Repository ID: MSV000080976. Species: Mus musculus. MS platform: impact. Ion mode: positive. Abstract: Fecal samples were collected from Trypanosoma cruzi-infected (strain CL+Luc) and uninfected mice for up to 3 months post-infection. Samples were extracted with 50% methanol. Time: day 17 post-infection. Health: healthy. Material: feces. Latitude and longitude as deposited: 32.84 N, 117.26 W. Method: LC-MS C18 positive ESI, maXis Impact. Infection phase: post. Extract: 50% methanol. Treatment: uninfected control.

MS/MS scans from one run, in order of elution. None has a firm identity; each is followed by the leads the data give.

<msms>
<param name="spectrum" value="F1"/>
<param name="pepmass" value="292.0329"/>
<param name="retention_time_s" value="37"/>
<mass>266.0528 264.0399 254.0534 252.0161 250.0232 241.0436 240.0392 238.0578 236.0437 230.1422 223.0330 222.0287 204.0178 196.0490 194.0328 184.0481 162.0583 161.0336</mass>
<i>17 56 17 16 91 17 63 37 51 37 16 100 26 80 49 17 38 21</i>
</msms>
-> Likely calcium adduct ion: CaC12H14NO3S+.

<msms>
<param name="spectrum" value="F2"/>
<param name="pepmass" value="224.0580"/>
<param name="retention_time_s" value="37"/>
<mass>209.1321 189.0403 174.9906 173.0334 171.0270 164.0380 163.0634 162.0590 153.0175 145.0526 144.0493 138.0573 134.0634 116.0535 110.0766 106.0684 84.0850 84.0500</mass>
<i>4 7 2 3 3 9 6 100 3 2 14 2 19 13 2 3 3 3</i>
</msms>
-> Ion formula probably C10H10NO5+. A better scan would help confirm this. Some main peaks are unassigned, so the spectrum may be mixed.

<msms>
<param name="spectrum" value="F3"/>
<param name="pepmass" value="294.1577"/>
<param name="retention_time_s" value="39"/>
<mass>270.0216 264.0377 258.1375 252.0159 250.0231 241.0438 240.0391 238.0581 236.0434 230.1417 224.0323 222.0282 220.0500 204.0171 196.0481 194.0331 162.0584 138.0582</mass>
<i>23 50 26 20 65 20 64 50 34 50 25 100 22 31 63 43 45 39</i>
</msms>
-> Likely calcium adduct ion: CaC9H26N4O4+.

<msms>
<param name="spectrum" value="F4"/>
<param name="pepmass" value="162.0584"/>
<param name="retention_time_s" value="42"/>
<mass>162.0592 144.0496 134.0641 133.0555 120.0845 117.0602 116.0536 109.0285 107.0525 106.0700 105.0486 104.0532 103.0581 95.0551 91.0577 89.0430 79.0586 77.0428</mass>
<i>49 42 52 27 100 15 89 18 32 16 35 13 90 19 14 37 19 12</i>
<ann>"C6H12NO2S+ (precursor)" "C6H10NOS+ (H2O lost)" "C5H12NOS+ (CO lost)" "" "" "" "C5H10NS+ (CH2O2 lost)" "" "C4H11OS+ (C2HNO lost)" "C4H12NS+ (C2O2 lost)" "" "C4H10NS+ (C2H2O2 lost)" "C5H11S+ (CHNO2 lost)" "" "C4H11S+ (C2HNO2 lost)" "C4H9S+ (C2H3NO2 lost)" "" "C3H9S+ (C3H3NO2 lost)"</ann>
</msms>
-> Ion formula probably C6H12NO2S+. A better scan would help confirm this.

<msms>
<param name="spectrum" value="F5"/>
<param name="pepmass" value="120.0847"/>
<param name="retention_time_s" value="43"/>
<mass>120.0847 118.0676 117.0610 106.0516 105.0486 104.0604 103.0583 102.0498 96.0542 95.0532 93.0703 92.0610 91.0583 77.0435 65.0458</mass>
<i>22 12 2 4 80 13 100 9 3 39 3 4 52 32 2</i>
<ann>"C5H14NS+ (precursor)" "" "" "" "" "" "C5H11S+ (NH3 lost)" "" "" "" "" "" "C4H11S+ (CH3N lost)" "C3H9S+ (C2H5N lost)" ""</ann>
</msms>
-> Ion formula probably C5H14NS+. This spectrum alone may not be enough to confirm it.

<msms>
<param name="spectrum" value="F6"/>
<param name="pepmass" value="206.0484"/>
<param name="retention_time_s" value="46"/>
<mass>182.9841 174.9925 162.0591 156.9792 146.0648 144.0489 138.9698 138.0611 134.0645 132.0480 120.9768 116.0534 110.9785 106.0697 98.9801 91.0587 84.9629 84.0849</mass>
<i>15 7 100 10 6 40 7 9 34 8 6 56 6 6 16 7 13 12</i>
<ann>"" "" "C6H12NO2S+ (CO2 lost)" "" "" "C6H10NOS+ (CH2O3 lost)" "" "" "C5H12NOS+ (C2O3 lost)" "C5H10NOS+ (C2H2O3 lost)" "" "C5H10NS+ (C2H2O4 lost)" "" "C4H12NS+ (C3O4 lost)" "" "C4H11S+" "" ""</ann>
</msms>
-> Ion formula probably C7H12NO4S+. A better scan would help confirm this.

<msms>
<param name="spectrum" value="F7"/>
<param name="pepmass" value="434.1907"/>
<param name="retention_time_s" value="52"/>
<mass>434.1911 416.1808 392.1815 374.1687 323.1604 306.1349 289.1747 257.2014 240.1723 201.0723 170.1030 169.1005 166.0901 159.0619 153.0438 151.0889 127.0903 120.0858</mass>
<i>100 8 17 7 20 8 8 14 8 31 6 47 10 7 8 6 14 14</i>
<ann>"C17H32N5O4S2+ (precursor)" "C17H30N5O3S2+ (H2O lost)" "C15H30N5O3S2+ (C2H2O lost)" "C15H28N5O2S2+ (C2H4O2 lost)" "" "" "" "" "C12H22N3O2+" "" "" "" "C6H16NO2S+" "" "" "" "" "C5H14NS+"</ann>
</msms>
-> Likely formula C17H31N5O4S2 ([M+H]+, ion C17H32N5O4S2+). A better scan would help confirm this.

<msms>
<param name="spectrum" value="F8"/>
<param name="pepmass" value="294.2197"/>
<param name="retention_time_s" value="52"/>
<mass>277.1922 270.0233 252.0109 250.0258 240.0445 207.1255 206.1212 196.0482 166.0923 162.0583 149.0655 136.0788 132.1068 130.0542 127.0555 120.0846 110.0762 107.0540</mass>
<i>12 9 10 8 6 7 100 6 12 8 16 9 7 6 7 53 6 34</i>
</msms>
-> Ion formula probably C16H28N3O2+. Some main peaks are unassigned, so the spectrum may be mixed.

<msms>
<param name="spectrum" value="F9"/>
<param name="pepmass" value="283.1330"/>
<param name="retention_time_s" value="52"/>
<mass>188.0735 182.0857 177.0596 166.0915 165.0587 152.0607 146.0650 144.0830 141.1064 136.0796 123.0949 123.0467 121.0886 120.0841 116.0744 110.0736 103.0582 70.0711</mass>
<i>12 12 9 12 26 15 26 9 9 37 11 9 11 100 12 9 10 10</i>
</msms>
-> Ion formula probably C13H19N2O5+. Some main peaks are unassigned, so the spectrum may be mixed.

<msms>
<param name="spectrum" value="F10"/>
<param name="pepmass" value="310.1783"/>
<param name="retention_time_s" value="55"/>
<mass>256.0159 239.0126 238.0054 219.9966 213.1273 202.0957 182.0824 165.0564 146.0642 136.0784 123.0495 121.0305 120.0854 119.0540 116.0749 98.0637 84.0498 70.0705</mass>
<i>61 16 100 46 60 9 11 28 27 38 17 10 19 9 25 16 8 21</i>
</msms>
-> Ion formula probably C15H24N3O4+. This spectrum alone may not be enough to confirm it. Some main peaks are unassigned, so the spectrum may be mixed.

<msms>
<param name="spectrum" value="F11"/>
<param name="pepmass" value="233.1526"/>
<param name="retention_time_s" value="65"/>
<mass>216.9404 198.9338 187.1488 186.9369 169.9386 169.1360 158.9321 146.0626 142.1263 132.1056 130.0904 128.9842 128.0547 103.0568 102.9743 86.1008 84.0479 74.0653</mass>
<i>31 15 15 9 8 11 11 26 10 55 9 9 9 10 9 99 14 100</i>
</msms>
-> Ion formula probably C10H21N2O4+. A better scan would help confirm this. Some main peaks are unassigned, so the spectrum may be mixed.

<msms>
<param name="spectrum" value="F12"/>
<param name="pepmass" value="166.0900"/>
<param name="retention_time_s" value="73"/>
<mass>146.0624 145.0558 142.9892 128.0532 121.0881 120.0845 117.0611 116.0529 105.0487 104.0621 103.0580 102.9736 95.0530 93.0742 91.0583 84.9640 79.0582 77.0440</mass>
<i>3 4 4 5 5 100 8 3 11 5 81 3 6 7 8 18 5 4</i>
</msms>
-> Mass differences fit CH2O2 to 120.0845. Formula candidates: C6H16NO2S+ 0.62. The first would be C6H15NO2S as [M+H]+. If C6H16NO2S+: peaks explained: 120.0845 C5H14NS+, 103.0580 C5H11S+, 91.0583 C4H11S+. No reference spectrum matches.

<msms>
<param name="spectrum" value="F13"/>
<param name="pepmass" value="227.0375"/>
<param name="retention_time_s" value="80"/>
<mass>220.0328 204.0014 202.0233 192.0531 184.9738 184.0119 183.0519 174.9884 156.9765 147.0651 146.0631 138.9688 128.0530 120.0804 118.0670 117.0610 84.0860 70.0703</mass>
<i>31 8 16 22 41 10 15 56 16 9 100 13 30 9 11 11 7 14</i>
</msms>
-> Formula: undetermined. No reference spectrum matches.

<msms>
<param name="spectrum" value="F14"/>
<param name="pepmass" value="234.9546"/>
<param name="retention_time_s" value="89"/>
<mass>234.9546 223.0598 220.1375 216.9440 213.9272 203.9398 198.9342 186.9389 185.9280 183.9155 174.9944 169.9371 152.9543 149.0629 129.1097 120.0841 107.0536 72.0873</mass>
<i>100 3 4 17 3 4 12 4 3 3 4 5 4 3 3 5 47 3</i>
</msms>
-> Likely inorganic or metal-containing ion. A better scan would help confirm this.

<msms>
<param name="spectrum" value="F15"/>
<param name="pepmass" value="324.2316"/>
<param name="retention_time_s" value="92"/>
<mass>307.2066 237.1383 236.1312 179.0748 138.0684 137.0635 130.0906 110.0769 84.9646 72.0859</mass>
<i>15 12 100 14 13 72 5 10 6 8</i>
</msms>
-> Likely formula C17H29N3O3 ([M+H]+, ion C17H30N3O3+).

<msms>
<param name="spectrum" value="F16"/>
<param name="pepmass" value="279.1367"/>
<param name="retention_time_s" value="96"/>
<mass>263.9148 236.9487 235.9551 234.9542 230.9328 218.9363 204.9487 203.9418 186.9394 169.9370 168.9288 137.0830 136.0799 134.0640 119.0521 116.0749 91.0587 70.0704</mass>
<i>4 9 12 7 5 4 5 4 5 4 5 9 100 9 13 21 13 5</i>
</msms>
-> Likely formula C14H18N2O4 ([M+H]+, ion C14H19N2O4+). Some main peaks are unassigned, so the spectrum may be mixed.

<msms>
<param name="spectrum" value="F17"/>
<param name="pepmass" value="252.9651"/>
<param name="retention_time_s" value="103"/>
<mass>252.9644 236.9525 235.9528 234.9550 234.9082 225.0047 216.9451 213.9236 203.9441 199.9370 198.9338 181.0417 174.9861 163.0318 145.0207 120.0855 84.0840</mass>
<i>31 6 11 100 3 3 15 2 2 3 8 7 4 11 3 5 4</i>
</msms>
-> Likely inorganic or metal-containing ion.

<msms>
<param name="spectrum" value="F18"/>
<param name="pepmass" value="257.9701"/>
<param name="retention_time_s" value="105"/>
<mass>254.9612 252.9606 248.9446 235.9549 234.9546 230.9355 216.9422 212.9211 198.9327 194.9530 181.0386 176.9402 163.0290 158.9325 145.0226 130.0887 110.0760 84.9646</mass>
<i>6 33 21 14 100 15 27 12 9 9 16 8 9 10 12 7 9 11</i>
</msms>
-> Likely inorganic or metal-containing ion.

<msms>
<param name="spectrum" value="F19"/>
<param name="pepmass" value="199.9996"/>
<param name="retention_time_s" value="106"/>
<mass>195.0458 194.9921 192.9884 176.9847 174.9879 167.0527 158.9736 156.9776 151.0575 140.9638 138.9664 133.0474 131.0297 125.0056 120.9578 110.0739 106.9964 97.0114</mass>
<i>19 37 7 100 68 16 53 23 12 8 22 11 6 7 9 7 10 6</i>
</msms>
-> Likely inorganic or metal-containing ion.

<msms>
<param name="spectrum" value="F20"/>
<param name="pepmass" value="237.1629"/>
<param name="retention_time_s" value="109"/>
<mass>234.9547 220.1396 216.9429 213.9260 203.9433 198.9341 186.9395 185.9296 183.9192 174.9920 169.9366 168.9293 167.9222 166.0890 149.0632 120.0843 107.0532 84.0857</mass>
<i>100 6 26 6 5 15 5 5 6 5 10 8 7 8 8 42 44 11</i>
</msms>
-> Ion formula probably C13H21N2O2+. This spectrum alone may not be enough to confirm it. Some main peaks are unassigned, so the spectrum may be mixed.

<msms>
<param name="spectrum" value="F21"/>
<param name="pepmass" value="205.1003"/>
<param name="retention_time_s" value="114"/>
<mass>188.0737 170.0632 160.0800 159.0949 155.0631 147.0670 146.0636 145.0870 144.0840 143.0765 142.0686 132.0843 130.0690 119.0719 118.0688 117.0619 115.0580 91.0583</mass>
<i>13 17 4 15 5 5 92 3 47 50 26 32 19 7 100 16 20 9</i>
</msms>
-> Likely formula C11H12N2O2 ([M+H]+, ion C11H13N2O2+). Some main peaks are unassigned, so the spectrum may be mixed.

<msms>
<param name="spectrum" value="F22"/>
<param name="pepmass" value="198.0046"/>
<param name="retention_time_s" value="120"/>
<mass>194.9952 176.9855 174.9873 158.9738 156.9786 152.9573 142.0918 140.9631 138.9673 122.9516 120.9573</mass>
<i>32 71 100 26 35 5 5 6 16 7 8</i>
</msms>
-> Likely inorganic or metal-containing ion.

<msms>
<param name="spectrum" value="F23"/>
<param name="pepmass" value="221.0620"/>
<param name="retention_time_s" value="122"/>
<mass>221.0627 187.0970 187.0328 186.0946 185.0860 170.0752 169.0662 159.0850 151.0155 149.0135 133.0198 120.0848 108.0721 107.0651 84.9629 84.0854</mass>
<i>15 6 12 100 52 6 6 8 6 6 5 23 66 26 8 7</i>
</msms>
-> Ion formula probably C9H15Cl2N2+. A better scan would help confirm this. Some main peaks are unassigned, so the spectrum may be mixed.

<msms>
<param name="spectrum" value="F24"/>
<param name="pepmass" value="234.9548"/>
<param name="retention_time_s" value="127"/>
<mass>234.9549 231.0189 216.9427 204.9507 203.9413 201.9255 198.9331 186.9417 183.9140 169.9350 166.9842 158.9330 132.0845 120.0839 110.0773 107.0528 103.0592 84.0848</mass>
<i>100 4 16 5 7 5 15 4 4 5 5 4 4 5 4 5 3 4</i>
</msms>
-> Likely inorganic or metal-containing ion.

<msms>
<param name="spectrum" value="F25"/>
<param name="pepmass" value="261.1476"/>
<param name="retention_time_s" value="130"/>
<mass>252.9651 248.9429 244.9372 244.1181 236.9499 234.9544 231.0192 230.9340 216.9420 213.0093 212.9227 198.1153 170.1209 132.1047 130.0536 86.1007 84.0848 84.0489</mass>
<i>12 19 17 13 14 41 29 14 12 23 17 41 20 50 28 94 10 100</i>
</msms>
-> Ion formula probably C16H21O3+. This spectrum alone may not be enough to confirm it. Some main peaks are unassigned, so the spectrum may be mixed.
